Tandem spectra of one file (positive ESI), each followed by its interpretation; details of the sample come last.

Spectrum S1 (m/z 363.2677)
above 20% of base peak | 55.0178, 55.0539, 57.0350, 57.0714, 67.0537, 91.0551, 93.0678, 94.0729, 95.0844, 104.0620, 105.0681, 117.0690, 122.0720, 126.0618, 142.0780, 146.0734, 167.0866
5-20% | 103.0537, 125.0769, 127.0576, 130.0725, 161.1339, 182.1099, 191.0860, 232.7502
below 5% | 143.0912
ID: Fragments with one fitting formula: 117.0690 C9H9+, 103.0537 C8H7+, 67.0537 C5H7+, 55.0539 C4H7+, 55.0178 C3H3O+. Formula: undetermined. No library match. It comes off at 580 s.

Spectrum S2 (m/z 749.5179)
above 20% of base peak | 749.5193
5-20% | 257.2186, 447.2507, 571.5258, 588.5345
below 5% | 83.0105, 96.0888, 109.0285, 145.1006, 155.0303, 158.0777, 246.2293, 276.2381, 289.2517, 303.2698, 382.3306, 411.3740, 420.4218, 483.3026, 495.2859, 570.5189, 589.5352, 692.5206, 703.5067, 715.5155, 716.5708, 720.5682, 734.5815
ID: Fragments with one fitting formula: 145.1006 C11H13+, 109.0285 C6H5O2+. Formula: undetermined. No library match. It comes off at 623 s.

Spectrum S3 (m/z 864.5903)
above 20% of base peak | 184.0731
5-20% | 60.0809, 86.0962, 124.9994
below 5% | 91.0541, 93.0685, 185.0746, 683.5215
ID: Fragments with one fitting formula: 86.0962 C5H12N+, 60.0809 C3H10N+. Formula: undetermined. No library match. It comes off at 597 s.

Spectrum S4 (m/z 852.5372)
above 20% of base peak | 793.4684, 852.5374 [precursor]
5-20% | 86.0967 [C5H12N+], 123.1147, 184.0732, 669.4702, 670.4751, 794.4669 [C41H72NaO11P+•]
below 5% | 87.0991, 98.9853, 142.1191, 162.9522, 186.0760, 196.0728, 209.1269, 292.1769 [C13H26NO6+], 388.2051, 449.1806, 671.4756, 671.5195, 672.4850, 672.5165, 795.4783 [C41H73NaO11P+ loss of C3H7N], 796.4781, 796.5290, 808.5010, 808.5385, 836.5576
ID: Ion formula probably C44H80NNaO11P+. It comes off at 454 s.
Ranked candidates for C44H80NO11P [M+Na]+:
p-isopge2-pc, CCCCCCCCCCCCCCCC(=O)OCC(COP(=O)([O-])OCC[N+](C)(C)C)OC(=O)CCCC=CCC1C(=O)CC(O)C1C=CC(O)CCCCC (0.14)
CCCCCCCCCCCCCCCC(=O)OCC(COP(=O)([O-])OCC[N+](C)(C)C)OC(=O)CCCC=CCC(C(C)=O)C(C=O)C=CC(O)CCCCC (0.03)
CCCCCCCCCCCCCCCC(=O)OCC(COP(=O)([O-])OCC[N+](C)(C)C)OC(=O)CCCC=CCC1C2CC(OO2)C1C=CC(O)CCCCC (0.03)
CCCCCCCCCCCCCCCC(=O)OCC(COP(=O)([O-])OCC[N+](C)(C)C)OC(=O)CCCC=CCC(C=O)C(C=CC(O)CCCCC)C(C)=O (0.03)
other (0.77)

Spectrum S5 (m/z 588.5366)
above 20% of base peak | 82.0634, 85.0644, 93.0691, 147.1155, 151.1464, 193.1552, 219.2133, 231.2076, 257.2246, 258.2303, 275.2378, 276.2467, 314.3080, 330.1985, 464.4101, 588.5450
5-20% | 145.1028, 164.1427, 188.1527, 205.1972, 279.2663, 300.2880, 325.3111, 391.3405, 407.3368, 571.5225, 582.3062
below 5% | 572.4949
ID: Ion formula probably C38H70NO3+. This scan alone may not settle the call. It comes off at 632 s.

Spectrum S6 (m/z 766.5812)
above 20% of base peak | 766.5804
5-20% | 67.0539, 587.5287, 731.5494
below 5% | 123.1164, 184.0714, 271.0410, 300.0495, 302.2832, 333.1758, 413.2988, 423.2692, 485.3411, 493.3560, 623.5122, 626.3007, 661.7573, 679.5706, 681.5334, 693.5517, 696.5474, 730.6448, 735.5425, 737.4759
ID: Fragments with one fitting formula: 123.1164 C9H15+, 67.0539 C5H7+. Formula: undetermined. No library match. It comes off at 648 s.

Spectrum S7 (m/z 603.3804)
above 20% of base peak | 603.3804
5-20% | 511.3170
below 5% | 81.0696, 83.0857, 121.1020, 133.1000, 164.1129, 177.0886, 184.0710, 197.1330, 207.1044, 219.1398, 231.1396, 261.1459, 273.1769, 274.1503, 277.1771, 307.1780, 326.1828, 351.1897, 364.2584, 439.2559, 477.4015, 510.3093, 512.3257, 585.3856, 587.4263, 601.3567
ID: Fragments with one fitting formula: 83.0857 C6H11+, 81.0696 C6H9+. Formula: undetermined. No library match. It comes off at 587 s.

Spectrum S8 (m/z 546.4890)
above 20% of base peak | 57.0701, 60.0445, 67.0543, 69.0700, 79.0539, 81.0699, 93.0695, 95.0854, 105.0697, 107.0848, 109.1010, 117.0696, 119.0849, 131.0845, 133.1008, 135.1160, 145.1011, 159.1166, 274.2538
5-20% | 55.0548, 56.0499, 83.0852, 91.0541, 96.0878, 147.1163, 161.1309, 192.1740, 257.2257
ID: Ranked ion formulas (unconfirmed): C35H64NO3+, score 0.86. Assuming C35H64NO3+: fragments: 274.2538 C19H32N+, 257.2257 C19H29+, 192.1740 C13H22N+, 159.1166 C12H15+, 147.1163 C11H15+, 145.1011 C11H13+, 135.1160 C10H15+, 133.1008 C10H13+, 131.0845 C10H11+, 119.0849 C9H11+, 117.0696 C9H9+, 109.1010 C8H13+, 107.0848 C8H11+, 105.0697 C8H9+, 95.0854 C7H11+, 93.0695 C7H9+, 91.0541 C7H7+, 83.0852 C6H11+, 81.0699 C6H9+, 79.0539 C6H7+, 69.0700 C5H9+, 67.0543 C5H7+, 60.0445 C2H6NO+, 57.0701 C4H9+, 56.0499 C3H6N+, 55.0548 C4H7+. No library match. It comes off at 549 s.

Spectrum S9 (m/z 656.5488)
above 20% of base peak | 656.5491 [precursor]
below 5% | 58.0651 [C3H8N+], 100.1120 [C6H14N+], 144.1017 [C7H14NO2+], 446.3474 [C24H48NO6+]
ID: Ion formula probably C38H74NO7+. This scan alone may not settle the call. It comes off at 486 s.

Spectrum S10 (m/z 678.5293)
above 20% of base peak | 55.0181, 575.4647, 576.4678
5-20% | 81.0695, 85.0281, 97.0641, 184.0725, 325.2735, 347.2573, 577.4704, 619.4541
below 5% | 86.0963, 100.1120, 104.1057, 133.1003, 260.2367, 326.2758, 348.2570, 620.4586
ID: Fragments with one fitting formula: 85.0281 C4H5O2+, 81.0695 C6H9+, 55.0181 C3H3O+. Formula: undetermined. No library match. It comes off at 483 s.

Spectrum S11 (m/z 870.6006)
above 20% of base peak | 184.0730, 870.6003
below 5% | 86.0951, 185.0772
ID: Ion formula probably C51H85NO8P+. Class: Glycerophospholipids. It comes off at 591 s.

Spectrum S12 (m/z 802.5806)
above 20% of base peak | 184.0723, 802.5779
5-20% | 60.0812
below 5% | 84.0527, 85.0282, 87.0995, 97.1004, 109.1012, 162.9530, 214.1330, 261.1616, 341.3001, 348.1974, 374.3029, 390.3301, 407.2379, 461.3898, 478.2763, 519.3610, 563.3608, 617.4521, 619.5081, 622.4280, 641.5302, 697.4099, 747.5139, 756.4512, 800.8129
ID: Fragments with one fitting formula: 97.1004 C7H13+, 85.0282 C4H5O2+, 60.0812 C3H10N+. Formula: undetermined. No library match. It comes off at 636 s.

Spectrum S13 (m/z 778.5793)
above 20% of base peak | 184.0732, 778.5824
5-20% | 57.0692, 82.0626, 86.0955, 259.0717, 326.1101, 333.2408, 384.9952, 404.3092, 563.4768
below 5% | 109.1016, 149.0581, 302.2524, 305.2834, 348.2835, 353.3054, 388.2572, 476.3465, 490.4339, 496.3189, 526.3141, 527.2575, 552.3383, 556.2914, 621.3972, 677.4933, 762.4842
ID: Fragments with one fitting formula: 109.1016 C8H13+, 86.0955 C5H12N+, 57.0692 C4H9+. Formula: undetermined. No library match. It comes off at 627 s.

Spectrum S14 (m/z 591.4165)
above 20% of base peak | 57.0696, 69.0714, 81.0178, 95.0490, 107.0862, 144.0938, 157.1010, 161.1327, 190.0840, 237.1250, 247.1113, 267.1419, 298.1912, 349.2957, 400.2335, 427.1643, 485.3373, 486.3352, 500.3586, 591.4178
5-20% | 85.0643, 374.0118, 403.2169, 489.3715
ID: Fragments with one fitting formula: 161.1327 C12H17+, 157.1010 C12H13+, 107.0862 C8H11+, 57.0696 C4H9+. Formula: undetermined. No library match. It comes off at 626 s.

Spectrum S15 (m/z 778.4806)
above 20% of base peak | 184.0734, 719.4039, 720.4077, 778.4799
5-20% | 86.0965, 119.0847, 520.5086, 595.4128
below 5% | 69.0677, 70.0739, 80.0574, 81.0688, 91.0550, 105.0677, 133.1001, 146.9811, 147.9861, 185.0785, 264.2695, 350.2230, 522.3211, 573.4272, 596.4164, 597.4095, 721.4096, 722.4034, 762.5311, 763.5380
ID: Precursor loses C3H9N to 719.4039. Fragments with one fitting formula: 119.0847 C9H11+, 86.0965 C5H12N+. Formula: undetermined. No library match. It comes off at 446 s.

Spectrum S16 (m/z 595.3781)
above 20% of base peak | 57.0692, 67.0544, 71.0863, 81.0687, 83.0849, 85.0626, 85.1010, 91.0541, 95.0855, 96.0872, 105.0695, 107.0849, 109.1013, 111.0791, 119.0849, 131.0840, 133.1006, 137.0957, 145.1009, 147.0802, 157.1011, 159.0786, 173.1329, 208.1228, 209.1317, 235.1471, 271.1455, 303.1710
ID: Fragments with one fitting formula: 173.1329 C13H17+, 157.1011 C12H13+, 145.1009 C11H13+, 133.1006 C10H13+, 119.0849 C9H11+, 109.1013 C8H13+, 107.0849 C8H11+, 105.0695 C8H9+, 95.0855 C7H11+, 91.0541 C7H7+, 85.1010 C6H13+, 83.0849 C6H11+, 71.0863 C5H11+, 67.0544 C5H7+, 57.0692 C4H9+. Commonly read as 91.0541 (benzyl or tropylium), though other structures fit. Formula: undetermined. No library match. It comes off at 453 s.

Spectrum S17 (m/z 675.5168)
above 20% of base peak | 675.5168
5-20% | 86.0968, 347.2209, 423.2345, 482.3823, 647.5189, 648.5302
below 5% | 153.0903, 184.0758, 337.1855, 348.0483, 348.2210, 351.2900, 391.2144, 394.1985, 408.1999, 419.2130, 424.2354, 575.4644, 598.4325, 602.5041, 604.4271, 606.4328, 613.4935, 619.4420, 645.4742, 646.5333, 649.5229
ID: Precursor loses CO to 647.5189. Fragments with one fitting formula: 86.0968 C5H12N+. Formula: undetermined. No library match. It comes off at 616 s.

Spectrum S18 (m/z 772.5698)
above 20% of base peak | 772.5713 [precursor]
5-20% | 81.0695 [C6H9+], 312.2029 [C13H30NO7+], 360.3213
below 5% | 81.0307 [C3H6NaO+], 98.1032, 138.0267, 153.0639, 184.0713, 185.0397, 244.0457 [C9H10NO7+], 361.3303 [C21H45O4+], 414.2075, 416.2950 [C29H38NO+], 436.2640, 476.2066, 488.3923 [C27H54NO6+], 501.3306 [C26H47NO8+•], 518.3393, 540.3920 [C30H54NO7+], 545.3614, 552.2587, 558.4063, 592.5234 [C41H68O2+•], 611.4241, 663.4301, 667.4294, 736.5132
ID: Ion formula probably C44H79NNaO8+. This ion alone may not settle the call. It comes off at 624 s.

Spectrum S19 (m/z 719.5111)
above 20% of base peak | 86.0966 [C5H12N+], 146.9816 [C2H5NaO4P+]
5-20% | 55.0542 [C4H7+], 71.0728, 79.0540 [C6H7+], 87.0993, 91.0538 [C7H7+], 93.0695 [C7H9+], 124.9998, 184.0735
below 5% | 56.0496, 57.0706, 60.0813 [C3H10N+], 71.0841, 77.0372, 81.0703 [C6H9+], 95.0847 [C7H11+], 104.1064, 105.0701, 107.0866, 122.1029, 135.1155, 147.9858, 151.1110, 185.0773, 536.4412
ID: Likely the lipid SM 34:4;O2 (C39H73N2O6P, [M+Na]+). It comes off at 464 s.

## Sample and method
Organism or sample type: Tunicata
Mass spectrometer: 6545 Q-TOF LC/MS
Preparation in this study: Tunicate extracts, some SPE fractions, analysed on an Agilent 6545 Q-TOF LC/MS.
Material: tunicate
Method: Agilent 6545 Q-TOF LC/MS
Project: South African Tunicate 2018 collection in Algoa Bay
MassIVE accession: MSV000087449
